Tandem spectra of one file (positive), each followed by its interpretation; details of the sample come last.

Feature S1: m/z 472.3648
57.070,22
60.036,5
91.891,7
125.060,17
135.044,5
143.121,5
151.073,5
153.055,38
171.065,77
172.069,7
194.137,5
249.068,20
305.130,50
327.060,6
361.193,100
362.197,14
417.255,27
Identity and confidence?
C26H50NO6+; most likely C26H46O6 as [M+NH4]+. No structure assigned. Much of the strong signal is not assigned to this ion. Retention time: 7.2 min.

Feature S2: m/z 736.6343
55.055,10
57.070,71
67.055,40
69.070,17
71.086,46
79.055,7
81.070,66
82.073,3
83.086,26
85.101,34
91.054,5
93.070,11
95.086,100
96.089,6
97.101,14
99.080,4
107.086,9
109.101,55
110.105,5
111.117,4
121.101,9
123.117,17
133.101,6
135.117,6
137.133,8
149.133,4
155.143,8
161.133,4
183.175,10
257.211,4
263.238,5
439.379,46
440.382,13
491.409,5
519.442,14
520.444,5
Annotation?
Small ions: 155.143 C10H19O+, 137.133 C10H17+, 135.117 C10H15+, 133.101 C10H13+, 123.117 C9H15+, 121.101 C9H13+, 109.101 C8H13+, 107.086 C8H11+, 97.101 C7H13+, 95.086 C7H11+, 93.070 C7H9+, 85.101 C6H13+, 83.086 C6H11+, 81.070 C6H9+, 79.055 C6H7+, 71.086 C5H11+, 69.070 C5H9+, 67.055 C5H7+. Retention time: 7.8 min.

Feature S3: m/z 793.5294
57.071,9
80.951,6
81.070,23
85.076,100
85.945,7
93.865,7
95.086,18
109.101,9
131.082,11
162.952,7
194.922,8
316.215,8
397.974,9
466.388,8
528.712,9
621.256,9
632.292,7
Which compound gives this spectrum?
Small ions: 131.082 C5H11N2O2+, 109.101 C8H13+, 95.086 C7H11+, 85.076 C4H9N2+, 81.070 C6H9+. Retention time: 8.0 min.

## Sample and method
Organism or sample type: Homo sapiens
Acquired on: Q Exactive
Material: human milk
Repository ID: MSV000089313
